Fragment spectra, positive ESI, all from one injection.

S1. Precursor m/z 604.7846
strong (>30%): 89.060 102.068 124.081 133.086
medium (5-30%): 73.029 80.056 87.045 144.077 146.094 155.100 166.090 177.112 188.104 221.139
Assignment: By mass alone: 144.077 C5H10N3O2+, 89.060 C4H9O2+, 87.045 C4H7O2+, 73.029 C3H5O2+. Often a marker: 89.060 (polyethylene glycol unit); isomers are possible. Retention time: 295 s.

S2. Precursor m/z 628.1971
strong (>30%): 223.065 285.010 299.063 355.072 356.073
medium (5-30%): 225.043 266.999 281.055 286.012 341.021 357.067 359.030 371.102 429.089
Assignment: Reads as siloxane background ion. Confidence 0.95. Retention time: 532 s.

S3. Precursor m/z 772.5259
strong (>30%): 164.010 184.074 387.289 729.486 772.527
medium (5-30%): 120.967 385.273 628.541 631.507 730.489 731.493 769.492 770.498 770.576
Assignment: Tentative composition C43H76NNaO7P+. This ion alone may not settle the call. Confidence 0.89. Retention time: 557 s.
Fragment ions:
- 772.527 = precursor
- 729.486 = C41H71NaO7P+ loss of C2H5N
- 387.289 = C23H40NaO3+
- 164.010 = C2H8NNaO4P+

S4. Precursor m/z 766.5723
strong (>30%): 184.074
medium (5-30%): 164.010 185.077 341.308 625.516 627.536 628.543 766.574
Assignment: Tentative composition C44H81NO7P+. Confidence 0.87. Retention time: 573 s.
Fragment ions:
- 766.574 = precursor
- 628.543 = C37H75NO4P+
- 627.536 = C41H71O4+
- 341.308 = C21H41O3+
- 184.074 = C5H15NO4P+

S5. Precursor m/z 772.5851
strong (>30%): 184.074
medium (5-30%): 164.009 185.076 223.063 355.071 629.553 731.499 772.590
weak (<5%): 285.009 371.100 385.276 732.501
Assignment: Tentative composition C43H83NO8P+. Likely class: Glycerophospholipids. Confidence 0.90. Retention time: 591 s.
Fragment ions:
- 772.590 = precursor
- 629.553 = C41H73O4+
- 385.276 = C25H37O3+
- 184.074 = C5H15NO4P+

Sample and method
Organism or sample type: Homo sapiens
Acquired on: impact
Study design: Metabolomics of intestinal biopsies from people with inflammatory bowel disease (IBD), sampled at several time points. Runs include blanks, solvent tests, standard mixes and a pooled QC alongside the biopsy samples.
Sample: clinical group: inflammatory bowel disease; material: intestinal biopsy
MassIVE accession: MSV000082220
